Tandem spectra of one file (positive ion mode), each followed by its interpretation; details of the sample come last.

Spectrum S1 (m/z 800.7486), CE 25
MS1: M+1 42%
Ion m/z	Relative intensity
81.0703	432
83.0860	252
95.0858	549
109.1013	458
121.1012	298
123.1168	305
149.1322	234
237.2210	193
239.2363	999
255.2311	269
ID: By mass alone: 149.1322 C11H17+, 123.1168 C9H15+, 121.1012 C9H13+, 109.1013 C8H13+, 95.0858 C7H11+, 83.0860 C6H11+, 81.0703 C6H9+. Retention 16.4 min.

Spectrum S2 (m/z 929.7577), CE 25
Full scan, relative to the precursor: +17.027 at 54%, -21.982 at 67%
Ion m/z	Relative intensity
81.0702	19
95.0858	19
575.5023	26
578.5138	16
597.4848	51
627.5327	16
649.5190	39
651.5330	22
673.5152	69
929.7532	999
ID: Best ion formula, uncertain: C59H102NaO6+. Retention 16.4 min.
Fragment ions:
  81.0702 C6H9+
  95.0858 C7H11+
  597.4848 C37H66NaO4+
  627.5327 C39H72NaO4+
  673.5152 C43H70NaO4+
  929.7532 precursor

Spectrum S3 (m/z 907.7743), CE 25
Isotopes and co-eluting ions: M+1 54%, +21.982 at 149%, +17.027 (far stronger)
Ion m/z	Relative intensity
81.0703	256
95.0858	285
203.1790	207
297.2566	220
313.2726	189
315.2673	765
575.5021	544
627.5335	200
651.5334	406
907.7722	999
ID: Composition C59H103O6+; not identified further. Estimated probability 0.90. Retention 16.4 min.
Fragment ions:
  81.0703 C6H9+
  95.0858 C7H11+
  203.1790 C15H23+
  575.5021 C37H67O4+
  627.5335 C41H71O4+
  651.5334 C43H71O4+
  907.7722 precursor

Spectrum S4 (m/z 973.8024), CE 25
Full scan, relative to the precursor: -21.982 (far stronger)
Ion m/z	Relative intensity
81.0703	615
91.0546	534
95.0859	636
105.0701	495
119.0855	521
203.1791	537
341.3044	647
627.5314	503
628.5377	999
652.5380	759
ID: Composition C63H106NO6+; not identified further. Class: Glycerolipids. What was isolated is the M+1 isotope of that ion. Estimated probability 0.98. Retention 16.4 min.

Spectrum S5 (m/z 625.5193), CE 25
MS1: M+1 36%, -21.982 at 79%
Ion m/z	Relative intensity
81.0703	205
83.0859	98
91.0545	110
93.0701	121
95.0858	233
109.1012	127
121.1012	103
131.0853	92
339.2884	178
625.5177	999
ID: Likely formula C41H70O5 ([M+H-H2O]+, ion C41H69O4+). Estimated probability 0.89. Retention 16.4 min.
Fragment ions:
  81.0703 C6H9+
  83.0859 C6H11+
  91.0545 C7H7+
  93.0701 C7H9+
  95.0858 C7H11+
  109.1012 C8H13+
  121.1012 C9H13+
  131.0853 C10H11+
  625.5177 precursor

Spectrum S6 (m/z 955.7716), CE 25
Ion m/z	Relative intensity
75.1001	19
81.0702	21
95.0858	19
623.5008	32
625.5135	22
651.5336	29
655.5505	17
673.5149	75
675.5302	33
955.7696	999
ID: Likely formula C61H104O6 ([M+Na]+, ion C61H104NaO6+). Class: Glycerolipids. Estimated probability 0.87. The spectrum may be mixed. Retention 16.4 min.
Fragment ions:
  81.0702 C6H9+
  95.0858 C7H11+
  623.5008 C39H68NaO4+
  673.5149 C43H70NaO4+
  955.7696 precursor

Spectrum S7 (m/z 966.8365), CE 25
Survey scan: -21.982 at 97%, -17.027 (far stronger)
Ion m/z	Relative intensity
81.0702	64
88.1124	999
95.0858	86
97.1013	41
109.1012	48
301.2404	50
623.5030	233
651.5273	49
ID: By mass alone: 95.0858 C7H11+, 88.1124 C5H14N+, 81.0702 C6H9+. Retention 16.4 min.

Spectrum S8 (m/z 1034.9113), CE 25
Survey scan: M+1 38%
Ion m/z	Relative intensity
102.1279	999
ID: Best ion formula, uncertain: C67H120NO6+. This scan alone may not settle the call. Estimated probability 0.79. Retention 16.4 min.

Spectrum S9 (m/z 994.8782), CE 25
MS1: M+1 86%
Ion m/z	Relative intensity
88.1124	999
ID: Best ion formula, uncertain: C64H116NO6+. Class: Glycerolipids. Estimated probability 0.72. Retention 16.5 min.

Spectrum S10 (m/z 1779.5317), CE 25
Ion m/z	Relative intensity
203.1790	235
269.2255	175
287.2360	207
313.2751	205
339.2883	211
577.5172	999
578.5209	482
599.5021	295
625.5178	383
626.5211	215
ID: Composition C114H204NO12+; not identified further. This ion alone may not settle the call. Much of the strong signal is not assigned to this ion. Retention 16.5 min.

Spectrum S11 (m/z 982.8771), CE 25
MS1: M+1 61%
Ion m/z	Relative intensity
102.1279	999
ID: Best ion formula, uncertain: C63H116NO6+. Estimated probability 0.51. Retention 16.5 min.

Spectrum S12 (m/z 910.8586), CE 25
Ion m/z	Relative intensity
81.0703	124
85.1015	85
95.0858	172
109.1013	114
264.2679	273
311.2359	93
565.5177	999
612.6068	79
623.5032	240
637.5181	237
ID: By mass alone: 109.1013 C8H13+, 95.0858 C7H11+, 85.1015 C6H13+, 81.0703 C6H9+. The spectrum may be mixed. Retention 16.5 min.

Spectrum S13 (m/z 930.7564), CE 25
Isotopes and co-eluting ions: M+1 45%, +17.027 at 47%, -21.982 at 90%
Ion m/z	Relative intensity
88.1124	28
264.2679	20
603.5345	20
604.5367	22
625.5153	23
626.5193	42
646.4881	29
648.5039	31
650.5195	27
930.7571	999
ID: Best ion formula, uncertain: C59H102NaO6+. What was isolated is the M+1 isotope of that ion. Retention 16.5 min.

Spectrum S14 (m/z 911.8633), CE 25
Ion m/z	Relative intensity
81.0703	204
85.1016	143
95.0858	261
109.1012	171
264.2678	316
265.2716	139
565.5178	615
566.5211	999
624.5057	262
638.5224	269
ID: By mass alone: 109.1012 C8H13+, 95.0858 C7H11+, 85.1016 C6H13+, 81.0703 C6H9+. The spectrum may be mixed. Retention 16.5 min.

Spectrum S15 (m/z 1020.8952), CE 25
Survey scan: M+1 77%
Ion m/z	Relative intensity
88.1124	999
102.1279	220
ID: By mass alone: 102.1279 C6H16N+, 88.1124 C5H14N+. Retention 16.5 min.

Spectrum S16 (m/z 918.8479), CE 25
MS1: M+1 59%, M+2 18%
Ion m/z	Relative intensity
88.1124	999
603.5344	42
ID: Best ion formula, uncertain: C58H112NO6+. Estimated probability 0.75. Retention 16.5 min.
Fragment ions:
  603.5344 C39H71O4+

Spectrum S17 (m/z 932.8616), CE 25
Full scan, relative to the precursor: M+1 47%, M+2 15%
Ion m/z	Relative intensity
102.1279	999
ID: Best ion formula, uncertain: C59H114NO6+. Estimated probability 0.82. Retention 16.5 min.

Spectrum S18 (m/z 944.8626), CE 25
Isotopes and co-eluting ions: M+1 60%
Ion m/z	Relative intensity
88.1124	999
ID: Best ion formula, uncertain: C60H114NO6+. Estimated probability 0.82. Retention 16.5 min.

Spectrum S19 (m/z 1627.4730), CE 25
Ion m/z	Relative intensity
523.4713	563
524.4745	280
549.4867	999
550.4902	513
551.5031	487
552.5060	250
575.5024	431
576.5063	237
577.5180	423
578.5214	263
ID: Best ion formula, uncertain: C102H196NO12+. This ion alone may not settle the call. Much of the strong signal is not assigned to this ion. Retention 16.5 min.

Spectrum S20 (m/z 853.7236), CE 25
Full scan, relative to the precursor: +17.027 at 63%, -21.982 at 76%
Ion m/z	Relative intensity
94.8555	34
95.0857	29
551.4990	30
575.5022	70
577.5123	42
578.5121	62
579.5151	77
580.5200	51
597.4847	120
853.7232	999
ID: Best ion formula, uncertain: C53H98NaO6+. Retention 16.5 min.
Fragment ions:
  95.0857 C7H11+
  580.5200 C38H69NaO2+•
  597.4847 C37H66NaO4+
  853.7232 precursor

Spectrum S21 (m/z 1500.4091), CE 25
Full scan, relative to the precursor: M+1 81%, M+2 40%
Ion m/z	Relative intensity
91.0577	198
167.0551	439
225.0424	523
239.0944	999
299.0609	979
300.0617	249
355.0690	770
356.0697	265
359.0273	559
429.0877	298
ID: Reads as siloxane background ion. Estimated probability 0.95. Retention 16.5 min.

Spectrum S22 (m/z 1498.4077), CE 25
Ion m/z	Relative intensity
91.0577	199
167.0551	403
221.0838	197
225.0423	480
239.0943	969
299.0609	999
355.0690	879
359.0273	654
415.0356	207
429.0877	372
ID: Reads as siloxane background ion. Estimated probability 0.95. Retention 16.6 min.

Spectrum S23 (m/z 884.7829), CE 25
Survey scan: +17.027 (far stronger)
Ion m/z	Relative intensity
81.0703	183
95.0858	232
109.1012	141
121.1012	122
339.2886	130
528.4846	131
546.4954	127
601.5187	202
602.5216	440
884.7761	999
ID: By mass alone: 121.1012 C9H13+, 109.1012 C8H13+, 95.0858 C7H11+, 81.0703 C6H9+. Retention 16.6 min.

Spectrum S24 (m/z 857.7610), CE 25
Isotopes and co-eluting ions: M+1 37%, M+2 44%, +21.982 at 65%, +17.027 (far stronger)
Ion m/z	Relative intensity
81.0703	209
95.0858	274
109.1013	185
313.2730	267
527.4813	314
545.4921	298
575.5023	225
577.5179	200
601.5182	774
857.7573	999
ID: Likely formula C55H100O6 ([M+H]+, ion C55H101O6+). Estimated probability 0.78. Retention 16.6 min.
Fragment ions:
  81.0703 C6H9+
  95.0858 C7H11+
  109.1013 C8H13+
  313.2730 C19H37O3+
  527.4813 C36H63O2+
  545.4921 C36H65O3+
  575.5023 C37H67O4+
  577.5179 C37H69O4+
  601.5182 C39H69O4+
  857.7573 precursor

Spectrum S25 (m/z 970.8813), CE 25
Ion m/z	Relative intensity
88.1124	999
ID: Best ion formula, uncertain: C62H116NO6+. This scan alone may not settle the call. Estimated probability 0.89. Retention 16.6 min.

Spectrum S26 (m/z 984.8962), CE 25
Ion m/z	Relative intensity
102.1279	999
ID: Best ion formula, uncertain: C63H118NO6+. This scan alone may not settle the call. Estimated probability 0.82. Retention 16.6 min.

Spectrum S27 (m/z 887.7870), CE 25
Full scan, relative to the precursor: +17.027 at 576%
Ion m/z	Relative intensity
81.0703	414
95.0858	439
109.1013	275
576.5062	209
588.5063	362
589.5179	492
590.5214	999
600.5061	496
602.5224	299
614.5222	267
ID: Composition C56H104NO6+; not identified further. What was isolated is the M+1 isotope of that ion. Retention 16.6 min.

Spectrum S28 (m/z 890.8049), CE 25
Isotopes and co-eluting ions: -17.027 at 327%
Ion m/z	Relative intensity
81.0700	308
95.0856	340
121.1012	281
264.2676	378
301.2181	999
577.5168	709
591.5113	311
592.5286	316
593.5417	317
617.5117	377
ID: Best ion formula, uncertain: C56H106NO6+. What was isolated is the M+2 isotope of that ion. Estimated probability 0.73. Retention 16.6 min.

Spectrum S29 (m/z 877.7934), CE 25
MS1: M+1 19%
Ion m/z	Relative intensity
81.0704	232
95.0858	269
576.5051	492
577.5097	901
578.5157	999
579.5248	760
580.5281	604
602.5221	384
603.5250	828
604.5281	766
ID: Best ion formula, uncertain: C54H105N2O6+. This ion alone may not settle the call. Estimated probability 0.88. Retention 16.6 min.
Fragment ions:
  81.0704 C6H9+
  95.0858 C7H11+
  577.5097 C36H67NO4+•
  578.5157 C36H68NO4+
  603.5250 C38H69NO4+•

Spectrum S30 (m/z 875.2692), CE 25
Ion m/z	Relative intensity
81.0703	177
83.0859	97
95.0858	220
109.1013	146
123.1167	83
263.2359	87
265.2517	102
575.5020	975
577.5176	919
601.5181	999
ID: By mass alone: 123.1167 C9H15+, 109.1013 C8H13+, 95.0858 C7H11+, 83.0859 C6H11+, 81.0703 C6H9+. The spectrum may be mixed. Retention 16.6 min.

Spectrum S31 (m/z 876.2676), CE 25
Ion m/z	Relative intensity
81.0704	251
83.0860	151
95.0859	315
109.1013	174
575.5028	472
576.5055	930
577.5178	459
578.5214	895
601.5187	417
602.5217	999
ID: By mass alone: 109.1013 C8H13+, 95.0859 C7H11+, 83.0860 C6H11+, 81.0704 C6H9+. The spectrum may be mixed. Retention 16.6 min.

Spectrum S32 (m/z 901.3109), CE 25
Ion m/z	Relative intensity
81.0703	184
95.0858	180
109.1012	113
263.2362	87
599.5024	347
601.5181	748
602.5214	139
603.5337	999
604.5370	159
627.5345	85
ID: By mass alone: 109.1012 C8H13+, 95.0858 C7H11+, 81.0703 C6H9+. The spectrum may be mixed. Retention 16.6 min.

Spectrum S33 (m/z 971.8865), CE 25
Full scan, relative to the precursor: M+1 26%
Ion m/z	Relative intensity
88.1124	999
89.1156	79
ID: Best ion formula, uncertain: C62H116NO6+. What was isolated is the M+1 isotope of that ion. Estimated probability 0.87. Retention 16.6 min.

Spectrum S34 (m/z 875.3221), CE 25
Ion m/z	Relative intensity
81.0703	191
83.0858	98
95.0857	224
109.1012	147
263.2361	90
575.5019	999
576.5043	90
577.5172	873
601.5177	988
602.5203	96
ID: By mass alone: 109.1012 C8H13+, 95.0857 C7H11+, 83.0858 C6H11+, 81.0703 C6H9+. The spectrum may be mixed. Retention 16.6 min.

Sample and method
Mass spectrometer: Thermo Q Exactive Plus Orbitrap
Run type: pooled QC
Method: positive mode, reversed phase C18
Run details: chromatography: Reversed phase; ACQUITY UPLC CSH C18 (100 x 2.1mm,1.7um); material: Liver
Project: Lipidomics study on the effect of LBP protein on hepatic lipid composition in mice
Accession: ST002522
